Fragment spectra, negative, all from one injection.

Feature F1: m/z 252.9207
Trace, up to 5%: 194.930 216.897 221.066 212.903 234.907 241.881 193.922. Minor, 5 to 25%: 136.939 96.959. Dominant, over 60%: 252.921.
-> Likely inorganic or metal-containing ion. Estimated probability 0.80. Retention 14.2 min. Collision energy 35.

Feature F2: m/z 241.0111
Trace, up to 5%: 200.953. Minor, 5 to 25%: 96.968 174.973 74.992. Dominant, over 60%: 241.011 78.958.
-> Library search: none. Formula: undetermined. Mass differences fit C6H10O5 to 78.958. Retention 13.9 min. Collision energy 35.

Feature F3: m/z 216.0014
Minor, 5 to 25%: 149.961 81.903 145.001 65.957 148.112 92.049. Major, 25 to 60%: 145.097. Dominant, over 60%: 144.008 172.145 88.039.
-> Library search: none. Formula: undetermined. Retention 12.5 min. Collision energy 35.

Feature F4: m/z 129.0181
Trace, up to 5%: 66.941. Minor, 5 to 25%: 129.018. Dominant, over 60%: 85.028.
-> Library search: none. Formula: undetermined. Mass differences fit CO2 to 85.028. By mass alone: 85.028 C4H5O2-. Retention 11.9 min. Collision energy 35.

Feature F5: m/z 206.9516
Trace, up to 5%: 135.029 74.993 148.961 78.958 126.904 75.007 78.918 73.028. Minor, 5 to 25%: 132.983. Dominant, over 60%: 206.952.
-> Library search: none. Formula: undetermined. Retention 13.8 min. Collision energy 35.

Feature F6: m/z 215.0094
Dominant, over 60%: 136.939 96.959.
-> Likely inorganic or metal-containing ion. Estimated probability 0.65. The spectrum may be mixed. Retention 15.0 min. Collision energy 35.

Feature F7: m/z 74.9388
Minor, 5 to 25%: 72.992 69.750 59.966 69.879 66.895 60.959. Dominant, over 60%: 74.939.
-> Likely inorganic or metal-containing ion. Estimated probability 0.65. Retention 11.3 min. Collision energy 35.

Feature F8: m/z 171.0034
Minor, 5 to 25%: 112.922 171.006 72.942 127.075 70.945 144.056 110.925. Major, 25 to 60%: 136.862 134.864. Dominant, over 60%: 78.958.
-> Likely inorganic or metal-containing ion. Estimated probability 0.65. The spectrum may be mixed. Retention 10.8 min. Collision energy 35.

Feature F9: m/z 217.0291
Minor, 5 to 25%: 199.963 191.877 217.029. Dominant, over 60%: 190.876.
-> Likely inorganic or metal-containing ion. Estimated probability 0.65. Retention 11.5 min. Collision energy 35.

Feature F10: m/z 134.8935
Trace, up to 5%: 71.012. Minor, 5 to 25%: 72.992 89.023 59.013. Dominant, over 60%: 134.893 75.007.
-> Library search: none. Formula: undetermined. The spectrum may be mixed. Retention 11.4 min. Collision energy 35.

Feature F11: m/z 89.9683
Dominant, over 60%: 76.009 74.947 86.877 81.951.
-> Likely inorganic or metal-containing ion. Estimated probability 0.65. Retention 11.2 min. Collision energy 35.

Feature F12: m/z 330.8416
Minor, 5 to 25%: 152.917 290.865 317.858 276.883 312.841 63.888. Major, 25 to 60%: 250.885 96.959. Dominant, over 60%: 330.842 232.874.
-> Likely inorganic or metal-containing ion. Estimated probability 0.80. Retention 15.9 min. Collision energy 35.

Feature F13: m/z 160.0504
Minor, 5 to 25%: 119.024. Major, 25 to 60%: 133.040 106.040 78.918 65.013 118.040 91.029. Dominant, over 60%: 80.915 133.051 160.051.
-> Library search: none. Formula: undetermined. Mass differences fit C2H2O to 118.040. By mass alone: 91.029 C5H3N2-. Retention 14.3 min. Collision energy 35.

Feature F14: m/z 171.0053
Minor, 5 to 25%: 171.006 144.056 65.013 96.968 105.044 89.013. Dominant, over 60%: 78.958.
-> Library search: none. Formula: undetermined. The spectrum may be mixed. Retention 16.4 min. Collision energy 35.

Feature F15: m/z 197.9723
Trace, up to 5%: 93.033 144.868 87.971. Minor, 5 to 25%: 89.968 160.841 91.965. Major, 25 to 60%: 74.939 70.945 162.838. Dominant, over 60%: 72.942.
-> Likely inorganic or metal-containing ion. Estimated probability 0.80. Retention 10.8 min. Collision energy 35.

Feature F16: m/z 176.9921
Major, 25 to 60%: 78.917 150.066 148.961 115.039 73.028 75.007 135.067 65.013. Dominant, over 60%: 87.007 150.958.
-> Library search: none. Formula: undetermined. Retention 12.5 min. Collision energy 35.

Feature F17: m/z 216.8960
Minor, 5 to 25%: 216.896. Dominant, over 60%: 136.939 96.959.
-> Likely inorganic or metal-containing ion. Estimated probability 0.80. Retention 15.8 min. Collision energy 35.

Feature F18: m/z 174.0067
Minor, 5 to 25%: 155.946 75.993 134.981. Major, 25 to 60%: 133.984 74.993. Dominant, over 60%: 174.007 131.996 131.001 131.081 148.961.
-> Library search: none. Formula: undetermined. Mass differences fit C2H2O to 131.996, HNCO to 131.001. The spectrum may be mixed. Retention 12.7 min. Collision energy 35.

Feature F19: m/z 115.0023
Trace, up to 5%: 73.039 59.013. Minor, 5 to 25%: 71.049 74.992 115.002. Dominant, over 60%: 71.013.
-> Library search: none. Formula: undetermined. Mass differences fit CO2 to 71.013. By mass alone: 71.013 C3H3O2-. Retention 12.4 min. Collision energy 35.

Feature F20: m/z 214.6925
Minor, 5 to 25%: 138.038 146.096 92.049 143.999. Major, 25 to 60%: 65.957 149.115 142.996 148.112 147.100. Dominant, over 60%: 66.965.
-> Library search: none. Formula: undetermined. The spectrum may be mixed. Retention 14.8 min. Collision energy 35.

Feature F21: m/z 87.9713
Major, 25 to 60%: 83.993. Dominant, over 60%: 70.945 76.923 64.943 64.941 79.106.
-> Likely inorganic or metal-containing ion. Estimated probability 0.65. Retention 11.0 min. Collision energy 35.

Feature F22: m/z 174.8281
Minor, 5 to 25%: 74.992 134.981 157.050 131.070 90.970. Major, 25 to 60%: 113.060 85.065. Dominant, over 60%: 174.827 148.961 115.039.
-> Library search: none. Formula: undetermined. The spectrum may be mixed. Retention 11.7 min. Collision energy 35.

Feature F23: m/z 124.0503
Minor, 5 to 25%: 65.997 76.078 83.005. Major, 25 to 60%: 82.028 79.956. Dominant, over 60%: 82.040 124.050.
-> Ion C5H6N3O-, likely [M-H]- of C5H7N3O; structure open. Estimated probability 0.81. The spectrum may be mixed. Retention 13.2 min. Collision energy 35.
Peak assignments: 65.997: C3NO- (loss of C2H6N2); 82.028: C4H4NO- (loss of CH2N2); 82.040: C3H4N3- (loss of C2H2O); 124.050: C5H6N3O- (precursor)

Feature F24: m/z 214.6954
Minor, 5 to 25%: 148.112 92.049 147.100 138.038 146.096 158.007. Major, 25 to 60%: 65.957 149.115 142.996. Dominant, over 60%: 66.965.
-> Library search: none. Formula: undetermined. The spectrum may be mixed. Retention 14.6 min. Collision energy 35.

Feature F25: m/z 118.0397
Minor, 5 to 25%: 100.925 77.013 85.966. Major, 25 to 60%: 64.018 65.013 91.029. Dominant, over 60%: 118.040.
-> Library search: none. Formula: undetermined. Mass differences fit HCN to 91.029. By mass alone: 91.029 C5H3N2-, 64.018 C4H2N-. Retention 14.1 min. Collision energy 35.

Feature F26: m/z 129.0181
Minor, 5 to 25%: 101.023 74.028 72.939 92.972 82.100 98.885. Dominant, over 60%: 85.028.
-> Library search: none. Formula: undetermined. Mass differences fit CO to 101.023, CO2 to 85.028. By mass alone: 101.023 C4H5O3-, 85.028 C4H5O2-. Retention 12.8 min. Collision energy 35.

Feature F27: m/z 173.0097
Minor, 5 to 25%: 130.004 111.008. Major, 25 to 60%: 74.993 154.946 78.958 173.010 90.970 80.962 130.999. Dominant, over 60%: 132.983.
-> Ion formula probably C6H5O6-. The call may need more than this one scan. Much of the strong signal is not assigned to this ion. The spectrum may be mixed. Retention 12.8 min. Collision energy 35.

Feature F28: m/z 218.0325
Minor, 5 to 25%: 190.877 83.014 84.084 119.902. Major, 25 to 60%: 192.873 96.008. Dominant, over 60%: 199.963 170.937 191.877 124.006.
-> Likely inorganic or metal-containing ion. Estimated probability 0.65. Retention 11.4 min. Collision energy 35.

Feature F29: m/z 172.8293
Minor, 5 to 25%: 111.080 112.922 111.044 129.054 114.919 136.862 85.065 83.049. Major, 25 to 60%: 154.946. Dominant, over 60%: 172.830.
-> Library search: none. Formula: undetermined. The spectrum may be mixed. Retention 11.4 min. Collision energy 35.

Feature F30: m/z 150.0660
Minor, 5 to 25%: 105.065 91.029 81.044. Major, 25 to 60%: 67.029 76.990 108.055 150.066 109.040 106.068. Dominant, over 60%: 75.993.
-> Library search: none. Formula: undetermined. Mass differences fit C2H2O to 108.055. By mass alone: 109.040 C5H5N2O-, 108.055 C5H6N3-, 91.029 C5H3N2-, 81.044 C4H5N2-, 67.029 C3H3N2-. The spectrum may be mixed. Retention 12.2 min. Collision energy 35.

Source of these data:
Mass spectrometer: Q Exactive
Run details: dose: 90 nM; setting: Puget Sound seawater, 8 m depth, summer; method: HILIC negative mode DDA; material: marine particulate matter on filter; latitude and longitude as deposited: 48.15 N, 123.01 W; treatment: 13C7,15N-labelled homarine; time: 96 hours
Study: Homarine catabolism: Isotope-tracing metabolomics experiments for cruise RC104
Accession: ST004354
